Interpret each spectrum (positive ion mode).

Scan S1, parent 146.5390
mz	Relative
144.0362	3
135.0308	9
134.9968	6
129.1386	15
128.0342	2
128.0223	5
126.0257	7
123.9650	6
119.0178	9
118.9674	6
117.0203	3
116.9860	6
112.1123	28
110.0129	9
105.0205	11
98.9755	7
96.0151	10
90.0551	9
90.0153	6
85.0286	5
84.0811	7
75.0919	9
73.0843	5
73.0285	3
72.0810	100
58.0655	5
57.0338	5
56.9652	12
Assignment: No annotation. RT = 65 s

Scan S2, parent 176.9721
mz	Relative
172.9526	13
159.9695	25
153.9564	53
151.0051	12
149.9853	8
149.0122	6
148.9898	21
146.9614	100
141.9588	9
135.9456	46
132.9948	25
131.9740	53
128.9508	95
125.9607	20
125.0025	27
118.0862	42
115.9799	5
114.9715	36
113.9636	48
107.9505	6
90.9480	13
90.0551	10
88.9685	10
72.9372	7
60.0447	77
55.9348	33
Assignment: Likely inorganic or metal-containing ion. Confidence 0.80. RT = 65 s

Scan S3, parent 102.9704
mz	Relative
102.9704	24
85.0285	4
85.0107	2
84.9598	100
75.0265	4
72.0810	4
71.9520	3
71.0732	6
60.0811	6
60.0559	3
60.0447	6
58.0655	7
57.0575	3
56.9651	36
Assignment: Likely inorganic or metal-containing ion. Confidence 0.80. RT = 66 s

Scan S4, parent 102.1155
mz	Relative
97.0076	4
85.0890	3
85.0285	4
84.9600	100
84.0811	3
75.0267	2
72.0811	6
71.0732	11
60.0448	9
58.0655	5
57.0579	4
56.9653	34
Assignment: Mass differences fit CH5N to 71.0732. RT = 67 s

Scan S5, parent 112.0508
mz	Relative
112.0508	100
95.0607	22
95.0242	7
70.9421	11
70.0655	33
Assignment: Tentative composition C4H6N3O+. RT = 67 s

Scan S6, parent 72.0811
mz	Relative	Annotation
72.0811	49	precursor
57.0578	30
56.0500	5	C3H6N+ (CH4 lost)
55.0548	100	C4H7+ (NH3 lost)
53.0392	4
Assignment: Ion formula C4H10N+; adduct and structure open. Confidence 1.00. RT = 68 s

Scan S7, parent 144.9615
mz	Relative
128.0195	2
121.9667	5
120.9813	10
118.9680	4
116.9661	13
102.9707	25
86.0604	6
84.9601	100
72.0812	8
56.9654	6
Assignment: Likely inorganic or metal-containing ion. Confidence 0.80. RT = 68 s

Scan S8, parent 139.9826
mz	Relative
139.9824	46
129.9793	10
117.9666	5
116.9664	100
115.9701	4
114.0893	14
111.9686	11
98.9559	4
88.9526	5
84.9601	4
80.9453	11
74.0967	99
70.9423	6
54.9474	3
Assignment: Likely inorganic or metal-containing ion. Confidence 0.80. RT = 68 s

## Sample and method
Method: positive mode, data-dependent MS2, Q Exactive
Run type: pooled QC
Project: Metabolomics Workbench ST000288 - GNPS - Metabolomic profiling of AML Cell Lines
Accession: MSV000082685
